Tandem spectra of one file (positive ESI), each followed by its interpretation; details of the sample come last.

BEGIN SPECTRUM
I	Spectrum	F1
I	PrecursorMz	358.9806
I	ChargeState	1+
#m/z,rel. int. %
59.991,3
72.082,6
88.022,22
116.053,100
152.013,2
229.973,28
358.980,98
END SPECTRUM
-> Likely aluminium adduct ion: AlC15H8O7S+. Elutes at 2403 s.

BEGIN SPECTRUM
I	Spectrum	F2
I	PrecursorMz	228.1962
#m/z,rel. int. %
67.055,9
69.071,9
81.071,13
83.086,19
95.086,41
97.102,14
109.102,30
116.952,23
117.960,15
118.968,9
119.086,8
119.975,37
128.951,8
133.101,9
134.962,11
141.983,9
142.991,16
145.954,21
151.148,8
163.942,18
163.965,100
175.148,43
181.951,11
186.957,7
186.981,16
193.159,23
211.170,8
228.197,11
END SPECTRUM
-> The ion is C13H26NO2+. Some main peaks are unassigned, so the spectrum may be mixed. Elutes at 2403 s.

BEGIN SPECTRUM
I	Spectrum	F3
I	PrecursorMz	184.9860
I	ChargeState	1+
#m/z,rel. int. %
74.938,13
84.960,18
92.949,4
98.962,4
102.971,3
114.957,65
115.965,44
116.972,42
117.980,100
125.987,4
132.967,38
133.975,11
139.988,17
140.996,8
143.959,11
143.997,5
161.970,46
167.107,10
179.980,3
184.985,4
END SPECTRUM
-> Likely inorganic or metal-containing ion. Elutes at 2404 s.

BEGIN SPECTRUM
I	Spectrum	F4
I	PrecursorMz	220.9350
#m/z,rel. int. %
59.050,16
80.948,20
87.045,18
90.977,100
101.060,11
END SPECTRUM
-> Formula: undetermined. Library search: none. Elutes at 2404 s.

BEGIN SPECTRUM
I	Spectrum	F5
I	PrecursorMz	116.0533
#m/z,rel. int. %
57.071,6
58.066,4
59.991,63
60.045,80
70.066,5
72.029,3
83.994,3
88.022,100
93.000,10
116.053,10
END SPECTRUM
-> Tentatively Butyl isothiocyanate, CCCCN=C=S (C5H9NS, [M+H]+). Elutes at 2405 s.
Fragment ions: 57.071: C4H9+ loss of CHNS; 58.066: C3H8N+ loss of C2H2S; 59.991: CH2NS+ loss of C4H8; 70.066: C4H8N+ loss of CH2S; 88.022: C3H6NS+ loss of C2H4; 116.053: C5H10NS+ precursor
Possible structures for C5H9NS [M+H]+ (probability): Butyl isothiocyanate, CCCCN=C=S 0.57; 2-isothiocyanatobutane, CCC(C)N=C=S 0.07; Isobutyl isothiocyanate, CC(C)CN=C=S 0.03; not listed 0.33

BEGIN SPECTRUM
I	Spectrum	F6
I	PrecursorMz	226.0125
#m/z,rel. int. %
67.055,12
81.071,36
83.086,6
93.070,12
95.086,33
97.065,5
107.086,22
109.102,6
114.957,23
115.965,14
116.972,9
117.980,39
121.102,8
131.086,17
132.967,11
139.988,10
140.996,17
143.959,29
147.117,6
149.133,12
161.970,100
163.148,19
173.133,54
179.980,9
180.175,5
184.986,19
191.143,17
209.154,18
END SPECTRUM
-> Likely inorganic or metal-containing ion. This scan alone may not settle the call. Elutes at 2406 s.

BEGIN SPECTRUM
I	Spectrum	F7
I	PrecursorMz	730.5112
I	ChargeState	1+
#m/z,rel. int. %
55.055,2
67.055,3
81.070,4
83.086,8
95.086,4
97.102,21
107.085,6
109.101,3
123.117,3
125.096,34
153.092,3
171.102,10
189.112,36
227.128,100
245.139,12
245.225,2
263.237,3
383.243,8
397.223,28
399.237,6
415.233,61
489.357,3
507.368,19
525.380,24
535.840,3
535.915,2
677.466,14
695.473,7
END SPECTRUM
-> Tentative composition C39H72NO11+. The call may need more than this one scan. Elutes at 2406 s.
Fragment ions: 83.086: C6H11+; 97.102: C7H13+; 107.085: C8H11+; 125.096: C8H13O+; 171.102: C9H15O3+; 189.112: C9H17O4+; 227.128: C12H19O4+; 245.139: C12H21O5+; 383.243: C21H35O6+; 397.223: C21H33O7+; 415.233: C21H35O8+; 507.368: C30H51O6+; 525.380: C30H53O7+; 695.473: C39H67O10+ loss of H2O + NH3

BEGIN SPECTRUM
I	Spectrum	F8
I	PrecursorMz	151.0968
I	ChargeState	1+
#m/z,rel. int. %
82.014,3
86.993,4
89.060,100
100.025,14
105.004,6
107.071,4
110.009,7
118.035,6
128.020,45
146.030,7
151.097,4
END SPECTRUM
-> [M+H]+ of C6H14O4, probably Triethylene glycol, OCCOCCOCCO. Class: Organooxygen compounds. Elutes at 2406 s.
Fragment ions: 89.060: C4H9O2+ (*CCOCCO); 107.071: C4H11O3+ loss of C2H4O; 151.097: C6H15O4+ precursor
Possible structures for C6H14O4 [M+H]+ (probability): Triethylene glycol, OCCOCCOCCO 0.80; not listed 0.20

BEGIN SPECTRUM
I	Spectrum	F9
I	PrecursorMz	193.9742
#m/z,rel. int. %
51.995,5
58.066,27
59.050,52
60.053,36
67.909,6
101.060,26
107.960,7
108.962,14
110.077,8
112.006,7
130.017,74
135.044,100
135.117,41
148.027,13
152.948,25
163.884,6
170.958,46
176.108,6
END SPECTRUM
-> Formula: undetermined. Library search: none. Elutes at 2407 s.

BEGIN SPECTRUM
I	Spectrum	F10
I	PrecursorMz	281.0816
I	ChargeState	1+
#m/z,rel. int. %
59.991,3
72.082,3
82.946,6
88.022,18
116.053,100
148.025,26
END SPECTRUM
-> [M+H]+ of C10H20N2OS3; a weak lead is S-(diethylcarbamothioylsulfanyl) N,N-diethylcarbamothioate, CCN(CC)C(=O)SSC(=S)N(CC)CC or something close to it. Elutes at 2408 s.
Fragment ions: 88.022: C3H6NS+ loss of C7H15NOS2; 116.053: C5H10NS+ loss of C5H11NOS2; 148.025: C5H10NS2+ loss of C5H11NOS
Possible structures for C10H20N2OS3 [M+H]+ (probability): S-(diethylcarbamothioylsulfanyl) N,N-diethylcarbamothioate, CCN(CC)C(=O)SSC(=S)N(CC)CC 0.47; not listed 0.53

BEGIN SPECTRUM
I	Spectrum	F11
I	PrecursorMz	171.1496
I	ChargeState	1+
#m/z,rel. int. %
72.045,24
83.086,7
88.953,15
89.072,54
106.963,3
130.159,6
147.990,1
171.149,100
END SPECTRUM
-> Tentatively 3-Cyclohexyl-1,1-dimethylurea, CN(C)C(=O)NC1CCCCC1 (C9H18N2O, [M+H]+). Elutes at 2408 s.
Fragment ions: 72.045: C3H6NO+ loss of C6H13N; 83.086: C6H11+ loss of C3H8N2O; 89.072: C3H9N2O+ loss of C6H10; 171.149: C9H19N2O+ precursor
Possible structures for C9H18N2O [M+H]+ (probability): 3-Cyclohexyl-1,1-dimethylurea, CN(C)C(=O)NC1CCCCC1 0.55; not listed 0.45

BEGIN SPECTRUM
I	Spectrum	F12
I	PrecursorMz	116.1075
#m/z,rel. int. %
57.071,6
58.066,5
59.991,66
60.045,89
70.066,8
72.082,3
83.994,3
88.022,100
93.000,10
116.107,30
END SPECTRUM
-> The ion is C6H14NO+. Some main peaks are unassigned, so the spectrum may be mixed. Elutes at 2409 s.

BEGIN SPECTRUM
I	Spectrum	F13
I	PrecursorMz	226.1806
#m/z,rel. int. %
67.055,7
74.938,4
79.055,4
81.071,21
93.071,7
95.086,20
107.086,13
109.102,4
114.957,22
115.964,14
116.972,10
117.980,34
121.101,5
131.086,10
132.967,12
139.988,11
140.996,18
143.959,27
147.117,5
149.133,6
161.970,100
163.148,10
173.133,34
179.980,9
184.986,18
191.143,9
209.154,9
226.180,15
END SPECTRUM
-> Tentative composition C13H24NO2+. This scan alone may not settle the call. Some main peaks are unassigned, so the spectrum may be mixed. Elutes at 2410 s.

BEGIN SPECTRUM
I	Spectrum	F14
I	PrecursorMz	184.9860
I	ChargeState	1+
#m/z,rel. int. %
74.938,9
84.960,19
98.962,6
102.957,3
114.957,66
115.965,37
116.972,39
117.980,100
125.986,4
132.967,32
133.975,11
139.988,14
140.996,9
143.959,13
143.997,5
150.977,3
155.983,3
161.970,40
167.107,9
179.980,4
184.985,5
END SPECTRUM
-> Likely inorganic or metal-containing ion. Elutes at 2410 s.

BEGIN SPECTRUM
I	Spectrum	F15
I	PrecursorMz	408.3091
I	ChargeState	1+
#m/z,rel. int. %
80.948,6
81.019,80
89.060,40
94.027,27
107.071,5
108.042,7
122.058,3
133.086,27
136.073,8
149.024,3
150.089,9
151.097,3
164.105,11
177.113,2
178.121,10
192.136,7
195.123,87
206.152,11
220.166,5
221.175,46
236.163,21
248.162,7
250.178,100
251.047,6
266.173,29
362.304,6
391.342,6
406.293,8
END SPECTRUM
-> Tentative composition C22H43NNaO4+. Elutes at 2410 s.
Fragment ions: 81.019: CH5O4+; 94.027: C3H5NNaO+; 107.071: C4H11O3+; 108.042: C4H7NNaO+; 136.073: C6H11NNaO+; 150.089: C7H13NNaO+; 164.105: C8H15NNaO+; 178.121: C9H17NNaO+; 192.136: C10H19NNaO+; 206.152: C11H21NNaO+; 221.175: C11H25O4+ loss of C11H18NNa; 236.163: C12H23NNaO2+ loss of C10H20O2; 248.162: C13H23NNaO2+ loss of C9H20O2; 250.178: C13H25NNaO2+ loss of C9H18O2; 266.173: C13H25NNaO3+ loss of C9H18O; 362.304: C21H41NNaO2+ loss of CH2O2

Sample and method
Sample origin: Piper nigrum
Instrument: Q Exactive
Study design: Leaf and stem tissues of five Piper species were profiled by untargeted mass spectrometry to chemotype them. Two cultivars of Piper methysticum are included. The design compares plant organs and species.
Material: leaf
Dataset: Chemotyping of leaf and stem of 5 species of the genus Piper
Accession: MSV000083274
